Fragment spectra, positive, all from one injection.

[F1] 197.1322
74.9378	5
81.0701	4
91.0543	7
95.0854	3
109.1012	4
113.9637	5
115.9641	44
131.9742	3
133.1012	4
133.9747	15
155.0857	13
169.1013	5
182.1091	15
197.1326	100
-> Tentative composition C15H17+. RT = 5.8 min

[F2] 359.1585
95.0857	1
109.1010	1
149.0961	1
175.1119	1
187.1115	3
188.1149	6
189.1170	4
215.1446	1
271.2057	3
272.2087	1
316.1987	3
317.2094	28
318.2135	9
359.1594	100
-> Tentative composition C18H20N6NaO+. This ion alone may not settle the call. RT = 6.1 min

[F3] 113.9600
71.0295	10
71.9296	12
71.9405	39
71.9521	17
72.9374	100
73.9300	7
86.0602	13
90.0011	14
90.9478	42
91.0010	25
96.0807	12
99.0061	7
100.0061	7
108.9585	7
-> Reads as inorganic or metal-containing ion. This scan alone may not settle the call. RT = 5.9 min

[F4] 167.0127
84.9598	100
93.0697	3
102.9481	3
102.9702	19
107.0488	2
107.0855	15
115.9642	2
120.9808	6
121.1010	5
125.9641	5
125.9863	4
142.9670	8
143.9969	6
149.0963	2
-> Reads as inorganic or metal-containing ion. RT = 5.3 min

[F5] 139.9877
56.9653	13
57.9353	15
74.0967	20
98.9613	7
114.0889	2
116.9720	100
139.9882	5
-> Reads as inorganic or metal-containing ion. This scan alone may not settle the call. RT = 5.5 min

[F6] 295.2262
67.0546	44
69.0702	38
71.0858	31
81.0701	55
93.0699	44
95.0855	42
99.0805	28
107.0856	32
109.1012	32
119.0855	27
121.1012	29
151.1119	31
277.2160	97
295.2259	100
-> Ion C18H31O3+, likely [M+H]+ of C18H30O3; structure open. Class: Fatty Acyls. RT = 5.5 min.
Annotated peaks: 67.0546 C5H7+; 69.0702 C5H9+; 71.0858 C5H11+; 81.0701 C6H9+; 93.0699 C7H9+; 95.0855 C7H11+; 99.0805 C6H11O+; 107.0856 C8H11+; 109.1012 C8H13+; 119.0855 C9H11+; 121.1012 C9H13+; 151.1119 C10H15O+; 277.2160 C18H29O2+ (loss of H2O); 295.2259 precursor

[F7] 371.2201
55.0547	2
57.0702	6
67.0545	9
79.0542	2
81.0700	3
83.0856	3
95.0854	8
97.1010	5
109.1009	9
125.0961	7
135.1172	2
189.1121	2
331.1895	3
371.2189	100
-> Tentative composition C21H32NaO4+. This scan alone may not settle the call. RT = 6.2 min.
Annotated peaks: 55.0547 C4H7+; 57.0702 C4H9+; 67.0545 C5H7+; 79.0542 C6H7+; 81.0700 C6H9+; 83.0856 C6H11+; 95.0854 C7H11+; 97.1010 C7H13+; 109.1009 C8H13+; 125.0961 C8H13O+; 135.1172 C10H15+; 189.1121 C9H17O4+; 371.2189 precursor

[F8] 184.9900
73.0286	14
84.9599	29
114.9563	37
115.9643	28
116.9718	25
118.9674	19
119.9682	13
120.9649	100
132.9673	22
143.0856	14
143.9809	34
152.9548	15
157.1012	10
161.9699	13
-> Reads as inorganic or metal-containing ion. RT = 6.1 min

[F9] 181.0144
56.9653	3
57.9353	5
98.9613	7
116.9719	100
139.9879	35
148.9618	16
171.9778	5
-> Reads as inorganic or metal-containing ion. RT = 6.2 min

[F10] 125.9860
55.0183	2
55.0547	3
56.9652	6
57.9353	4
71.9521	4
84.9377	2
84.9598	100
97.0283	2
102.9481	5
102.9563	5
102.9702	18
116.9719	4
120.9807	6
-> Reads as inorganic or metal-containing ion. RT = 6.0 min

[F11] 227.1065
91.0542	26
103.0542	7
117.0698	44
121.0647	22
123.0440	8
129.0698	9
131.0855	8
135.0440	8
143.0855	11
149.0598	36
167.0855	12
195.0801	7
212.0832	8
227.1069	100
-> Tentatively Pinosylvin methyl ether, COc1cc(O)cc(C=Cc2ccccc2)c1 (C15H14O2, [M+H]+). RT = 5.5 min.
Annotated peaks: 91.0542 C7H7+; 103.0542 C8H7+; 117.0698 C9H9+; 121.0647 C8H9O+; 123.0440 C7H7O2+; 129.0698 C10H9+ (loss of C5H6O2); 131.0855 C10H11+ (loss of C5H4O2); 135.0440 C8H7O2+ (loss of C7H8); 143.0855 C11H11+ (loss of C4H4O2); 149.0598 C9H9O2+ (loss of C6H6); 167.0855 C13H11+ (loss of C2H4O2); 195.0801 C14H11O+ (loss of CH4O); 212.0832 C14H12O2+•; 227.1069 precursor
Ranked candidates for C15H14O2 [M+H]+: Pinosylvin methyl ether, COc1cc(O)cc(C=Cc2ccccc2)c1 (0.65); C=C1C(OC)=CC(=O)C1C=Cc1ccccc1 (0.04); 5-methoxy-2-[(E)-2-phenylethenyl]phenol, COc1ccc(C=Cc2ccccc2)c(O)c1 (0.03); other (0.28)

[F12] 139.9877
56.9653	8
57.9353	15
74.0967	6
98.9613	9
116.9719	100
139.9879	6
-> Reads as inorganic or metal-containing ion. This scan alone may not settle the call. RT = 6.0 min

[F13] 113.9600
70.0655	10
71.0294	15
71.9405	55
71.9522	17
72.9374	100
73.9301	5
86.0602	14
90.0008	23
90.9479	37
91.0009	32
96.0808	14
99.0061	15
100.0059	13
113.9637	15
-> No annotation. RT = 6.4 min

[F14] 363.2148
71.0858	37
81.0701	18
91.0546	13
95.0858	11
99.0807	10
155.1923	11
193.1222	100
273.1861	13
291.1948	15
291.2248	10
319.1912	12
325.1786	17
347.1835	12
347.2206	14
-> Small ions: 99.0807 C6H11O+, 95.0858 C7H11+, 91.0546 C7H7+, 81.0701 C6H9+, 71.0858 C5H11+. Candidate ion formulas, none certain: C21H31O5+ 0.26. RT = 5.7 min

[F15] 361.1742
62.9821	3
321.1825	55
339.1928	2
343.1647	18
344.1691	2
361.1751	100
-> Neutral losses: H2O to 343.1647. Candidate ion formulas, none certain: C15H31NaO6P+ 0.13. RT = 5.9 min

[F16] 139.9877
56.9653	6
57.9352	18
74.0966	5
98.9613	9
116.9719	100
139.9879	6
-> Reads as inorganic or metal-containing ion. RT = 6.5 min

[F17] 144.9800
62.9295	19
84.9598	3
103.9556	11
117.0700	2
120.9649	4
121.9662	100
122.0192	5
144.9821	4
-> Reads as inorganic or metal-containing ion. RT = 6.1 min

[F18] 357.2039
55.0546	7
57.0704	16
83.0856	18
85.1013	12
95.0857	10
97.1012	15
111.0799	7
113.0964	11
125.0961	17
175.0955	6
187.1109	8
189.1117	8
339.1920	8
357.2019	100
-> Tentative composition C20H30NaO4+. This scan alone may not settle the call. RT = 5.6 min.
Annotated peaks: 55.0546 C4H7+; 57.0704 C4H9+; 83.0856 C6H11+; 85.1013 C6H13+; 95.0857 C7H11+; 97.1012 C7H13+; 111.0799 C7H11O+; 113.0964 C7H13O+; 125.0961 C8H13O+; 175.0955 C8H15O4+; 187.1109 C13H15O+; 189.1117 C9H17O4+; 339.1920 C20H28NaO3+ (loss of H2O); 357.2019 precursor

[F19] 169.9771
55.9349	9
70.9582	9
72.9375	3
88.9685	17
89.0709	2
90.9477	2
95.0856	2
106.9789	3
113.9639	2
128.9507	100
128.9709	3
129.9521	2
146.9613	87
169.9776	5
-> Reads as inorganic or metal-containing ion. RT = 6.0 min

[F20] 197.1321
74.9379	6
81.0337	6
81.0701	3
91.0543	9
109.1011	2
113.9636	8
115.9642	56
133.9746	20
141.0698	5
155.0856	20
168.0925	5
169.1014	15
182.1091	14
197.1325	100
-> Tentative composition C15H17+. RT = 5.3 min

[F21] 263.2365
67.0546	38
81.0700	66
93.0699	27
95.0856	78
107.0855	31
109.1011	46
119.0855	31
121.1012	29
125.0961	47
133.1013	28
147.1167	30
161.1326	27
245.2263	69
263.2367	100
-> Ion formula C18H31O+; adduct and structure open. Class: Fatty Acyls. RT = 5.8 min.
Annotated peaks: 67.0546 C5H7+; 81.0700 C6H9+; 93.0699 C7H9+; 95.0856 C7H11+; 107.0855 C8H11+; 109.1011 C8H13+; 119.0855 C9H11+; 121.1012 C9H13+; 125.0961 C8H13O+; 133.1013 C10H13+; 147.1167 C11H15+; 161.1326 C12H17+; 245.2263 C18H29+ (loss of H2O); 263.2367 precursor

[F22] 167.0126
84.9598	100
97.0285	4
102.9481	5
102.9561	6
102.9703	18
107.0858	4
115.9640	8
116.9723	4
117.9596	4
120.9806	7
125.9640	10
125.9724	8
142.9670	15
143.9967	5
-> Reads as inorganic or metal-containing ion. RT = 6.5 min

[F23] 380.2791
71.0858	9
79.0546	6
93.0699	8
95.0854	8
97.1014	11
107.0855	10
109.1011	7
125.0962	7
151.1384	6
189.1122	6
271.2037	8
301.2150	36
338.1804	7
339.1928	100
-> Ion formula C22H38NO4+; adduct and structure open. This scan alone may not settle the call. Much of the strong signal is not assigned to this ion. RT = 6.3 min

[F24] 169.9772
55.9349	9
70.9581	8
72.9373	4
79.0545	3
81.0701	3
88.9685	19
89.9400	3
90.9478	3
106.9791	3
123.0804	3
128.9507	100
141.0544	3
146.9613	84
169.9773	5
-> Reads as inorganic or metal-containing ion. RT = 5.5 min

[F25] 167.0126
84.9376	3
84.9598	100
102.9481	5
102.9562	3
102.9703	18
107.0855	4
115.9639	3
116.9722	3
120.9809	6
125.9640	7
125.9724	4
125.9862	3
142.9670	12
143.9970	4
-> Reads as inorganic or metal-containing ion. RT = 6.0 min

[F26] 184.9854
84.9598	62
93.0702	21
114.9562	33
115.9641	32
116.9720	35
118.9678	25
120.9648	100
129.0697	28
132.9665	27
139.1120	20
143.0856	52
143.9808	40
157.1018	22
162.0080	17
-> Reads as inorganic or metal-containing ion. RT = 5.6 min

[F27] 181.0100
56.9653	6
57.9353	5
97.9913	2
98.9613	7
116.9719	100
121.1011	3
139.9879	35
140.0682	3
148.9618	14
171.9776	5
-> Reads as inorganic or metal-containing ion. RT = 5.7 min

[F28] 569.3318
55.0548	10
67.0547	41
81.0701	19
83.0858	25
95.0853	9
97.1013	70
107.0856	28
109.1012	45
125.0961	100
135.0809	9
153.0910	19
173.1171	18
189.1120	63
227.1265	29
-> Candidate ion formulas, none certain: C30H49O10+ 0.79. If C30H49O10+: fragments: 189.1120 C9H17O4+, 173.1171 C9H17O3+, 153.0910 C9H13O2+, 135.0809 C9H11O+, 125.0961 C8H13O+, 109.1012 C8H13+, 107.0856 C8H11+, 97.1013 C7H13+, 95.0853 C7H11+, 83.0858 C6H11+, 81.0701 C6H9+, 67.0547 C5H7+, 55.0548 C4H7+. RT = 5.9 min

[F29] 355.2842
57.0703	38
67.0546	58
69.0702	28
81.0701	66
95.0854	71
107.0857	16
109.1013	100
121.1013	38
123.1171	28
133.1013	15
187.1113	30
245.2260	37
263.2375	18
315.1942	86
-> Ion C21H39O4+, likely [M+H]+ of C21H38O4; structure open. RT = 6.3 min.
Annotated peaks: 57.0703 C4H9+; 67.0546 C5H7+; 69.0702 C5H9+; 81.0701 C6H9+; 95.0854 C7H11+; 107.0857 C8H11+; 109.1013 C8H13+; 121.1013 C9H13+; 123.1171 C9H15+; 133.1013 C10H13+; 187.1113 C13H15O+; 245.2260 C18H29+; 263.2375 C18H31O+ (loss of C3H8O3)

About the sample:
Mass spectrometer: Q Exactive
Preparation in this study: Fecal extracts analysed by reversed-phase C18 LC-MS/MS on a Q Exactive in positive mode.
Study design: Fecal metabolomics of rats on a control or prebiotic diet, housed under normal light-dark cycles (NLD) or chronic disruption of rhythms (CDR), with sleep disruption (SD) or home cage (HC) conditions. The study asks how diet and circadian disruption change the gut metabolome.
This injection: run type: medium control
Title: ONR Primary - Rat - fecal
